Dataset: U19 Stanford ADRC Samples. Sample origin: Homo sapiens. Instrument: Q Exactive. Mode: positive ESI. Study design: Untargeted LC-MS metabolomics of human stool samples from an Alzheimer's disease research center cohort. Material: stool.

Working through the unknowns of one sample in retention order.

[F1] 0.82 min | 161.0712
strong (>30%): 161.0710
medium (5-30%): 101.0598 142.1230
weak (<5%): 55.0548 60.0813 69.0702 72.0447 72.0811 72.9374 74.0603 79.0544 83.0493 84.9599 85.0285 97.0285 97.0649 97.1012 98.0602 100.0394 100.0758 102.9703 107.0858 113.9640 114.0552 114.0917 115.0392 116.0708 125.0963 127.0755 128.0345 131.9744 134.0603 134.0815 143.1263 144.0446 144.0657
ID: Precursor loses NH3 to 144.0446, HCN to 134.0603. Low-mass fragments fit 125.0963 C8H13O+, 97.1012 C7H13+, 97.0649 C6H9O+, 83.0493 C5H7O+, 79.0544 C6H7+, 69.0702 C5H9+, 55.0548 C4H7+.

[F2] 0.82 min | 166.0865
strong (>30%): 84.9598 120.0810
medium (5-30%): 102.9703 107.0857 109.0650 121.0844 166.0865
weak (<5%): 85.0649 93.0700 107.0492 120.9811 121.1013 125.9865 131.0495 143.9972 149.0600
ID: [M+H]+ of C9H11NO2, probably Phenylalanine, NC(Cc1ccccc1)C(=O)O.

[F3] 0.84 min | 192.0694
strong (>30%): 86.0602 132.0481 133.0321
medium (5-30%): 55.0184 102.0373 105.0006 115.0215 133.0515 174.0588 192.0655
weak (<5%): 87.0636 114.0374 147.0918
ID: [M+H]+ of C7H13NO3S, probably 3-(2-acetamidoethylsulfanyl)propanoic acid, CC(=O)NCCSCCC(=O)O. Likely class: Carboxylic acids and derivatives. (p = 0.73).
Peak assignments: m/z 55.0184 C3H3O+ | m/z 86.0602 C4H8NO+ (*CCNC(C)=O) | m/z 102.0373 C4H8NS+ loss of C3H6O3 | m/z 105.0006 C3H5O2S+ loss of C4H9NO | m/z 115.0215 C5H7OS+ loss of C2H7NO2 | m/z 132.0481 C5H10NOS+ (*CSCCNC(C)=O) | m/z 133.0321 C5H9O2S+ (*CCSCCC(=O)O) | m/z 174.0588 C7H12NO2S+ loss of H2O
Candidates for C7H13NO3S [M+H]+, with the chance of each: 3-(2-acetamidoethylsulfanyl)propanoic acid, CC(=O)NCCSCCC(=O)O 0.73 | none of these 0.27

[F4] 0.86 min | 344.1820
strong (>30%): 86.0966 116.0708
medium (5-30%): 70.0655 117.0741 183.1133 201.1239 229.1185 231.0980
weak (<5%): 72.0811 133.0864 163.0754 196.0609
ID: [M+H]+ of C15H25N3O6; a weak lead is Leu-Asp-Pro, CC(C)CC(N)C(=O)NC(CC(=O)O)C(=O)N1CCCC1C(=O)O or something close to it. Likely class: Polypeptides. (p = 0.52).
Peak assignments: m/z 70.0655 C4H8N+ | m/z 86.0966 C5H12N+ | m/z 116.0708 C5H10NO2+ | m/z 163.0754 C10H11O2+ | m/z 183.1133 C9H15N2O2+ | m/z 201.1239 C9H17N2O3+ | m/z 229.1185 C10H17N2O4+ | m/z 231.0980 C9H15N2O5+
Candidates for C15H25N3O6 [M+H]+, with the chance of each: Ile-Asp-Pro, CCC(C)C(N)C(=O)NC(CC(=O)O)C(=O)N1CCCC1C(=O)O 0.18 | Leu-Asp-Pro, CC(C)CC(N)C(=O)NC(CC(=O)O)C(=O)N1CCCC1C(=O)O 0.17 | none of these 0.65

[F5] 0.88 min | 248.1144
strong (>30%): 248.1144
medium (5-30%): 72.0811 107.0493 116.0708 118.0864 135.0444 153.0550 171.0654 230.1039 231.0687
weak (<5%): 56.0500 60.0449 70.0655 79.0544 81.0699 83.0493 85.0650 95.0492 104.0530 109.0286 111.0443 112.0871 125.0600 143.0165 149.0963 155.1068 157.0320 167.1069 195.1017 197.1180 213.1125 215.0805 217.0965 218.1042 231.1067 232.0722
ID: Tentative composition C11H14N5O2+. This scan alone may not settle the call. (p = 0.72).
Peak assignments: m/z 56.0500 C3H6N+ | m/z 60.0449 C2H6NO+ | m/z 70.0655 C4H8N+ | m/z 72.0811 C4H10N+ | m/z 79.0544 C6H7+ | m/z 81.0699 C6H9+ | m/z 83.0493 C5H7O+ | m/z 85.0650 C5H9O+ | m/z 95.0492 C6H7O+ | m/z 107.0493 C7H7O+ | m/z 109.0286 C6H5O2+ | m/z 111.0443 C6H7O2+ | m/z 112.0871 C5H10N3+ | m/z 116.0708 C5H10NO2+ | m/z 125.0600 C7H9O2+ | m/z 135.0444 C8H7O2+ | m/z 215.0805 C10H9N5O+• | m/z 217.0965 C10H11N5O+• | m/z 218.1042 C10H12N5O+ loss of CH2O | m/z 230.1039 C11H12N5O+ loss of H2O | m/z 248.1144 C11H14N5O2+ (precursor)

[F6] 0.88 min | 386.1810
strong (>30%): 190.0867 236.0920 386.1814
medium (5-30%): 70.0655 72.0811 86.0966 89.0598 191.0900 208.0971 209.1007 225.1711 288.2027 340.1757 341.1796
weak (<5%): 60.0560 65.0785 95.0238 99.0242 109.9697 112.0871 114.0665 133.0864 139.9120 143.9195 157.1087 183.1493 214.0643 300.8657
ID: Tentative composition C18H28NO8+. (p = 0.57).
Peak assignments: m/z 70.0655 C4H8N+ | m/z 72.0811 C4H10N+ | m/z 86.0966 C5H12N+ | m/z 89.0598 C4H9O2+ | m/z 190.0867 C11H12NO2+ | m/z 208.0971 C11H14NO3+ | m/z 236.0920 C12H14NO4+ | m/z 340.1757 C17H26NO6+ loss of CH2O2 | m/z 386.1814 C18H28NO8+ (precursor)

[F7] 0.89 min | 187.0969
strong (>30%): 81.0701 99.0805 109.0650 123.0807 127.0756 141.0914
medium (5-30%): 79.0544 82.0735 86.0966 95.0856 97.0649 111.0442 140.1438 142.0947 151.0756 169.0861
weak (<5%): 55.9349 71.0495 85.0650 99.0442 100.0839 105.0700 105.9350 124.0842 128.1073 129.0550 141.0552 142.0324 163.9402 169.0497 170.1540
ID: Precursor loses H2O to 169.0861, CH2O2 to 141.0914, C2H4O2 to 127.0756, CH2O2 + H2O to 123.0807. Low-mass fragments fit 141.0914 C8H13O2+, 127.0756 C7H11O2+, 123.0807 C8H11O+, 111.0442 C6H7O2+, 109.0650 C7H9O+, 99.0805 C6H11O+, 97.0649 C6H9O+, 95.0856 C7H11+, 81.0701 C6H9+, 79.0544 C6H7+.

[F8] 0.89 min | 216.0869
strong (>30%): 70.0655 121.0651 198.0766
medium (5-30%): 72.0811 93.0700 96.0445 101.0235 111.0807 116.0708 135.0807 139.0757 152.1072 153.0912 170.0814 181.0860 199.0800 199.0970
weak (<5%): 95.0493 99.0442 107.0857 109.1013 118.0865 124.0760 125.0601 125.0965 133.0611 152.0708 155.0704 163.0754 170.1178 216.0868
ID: [M+H]+ of C9H13NO5, probably Succinyl-L-proline, O=C(O)CCC(=O)N1CCCC1C(=O)O. Likely class: Carboxylic acids and derivatives. (p = 0.84).
Peak assignments: m/z 70.0655 C4H8N+ pyrrolinium (proline/pyrrolidine immonium) | m/z 72.0811 C4H10N+ | m/z 93.0700 C7H9+ | m/z 96.0445 C5H6NO+ | m/z 101.0235 C4H5O3+ (*C(=O)CCC(=O)O) | m/z 107.0857 C8H11+ | m/z 109.1013 C8H13+ | m/z 111.0807 C7H11O+ | m/z 116.0708 C5H10NO2+ (*N1CCCC1C(=O)O) | m/z 121.0651 C8H9O+ loss of CH5NO4 | m/z 124.0760 C7H10NO+ loss of C2H4O4 | m/z 139.0757 C8H11O2+ loss of CH3NO3 | m/z 155.0704 C8H11O3+ loss of CH3NO2 | m/z 170.0814 C8H12NO3+ loss of CH2O2 | m/z 198.0766 C9H12NO4+ loss of H2O | m/z 216.0868 C9H14NO5+ (precursor)
Candidates for C9H13NO5 [M+H]+, with the chance of each: Succinyl-L-proline, O=C(O)CCC(=O)N1CCCC1C(=O)O 0.84 | none of these 0.16
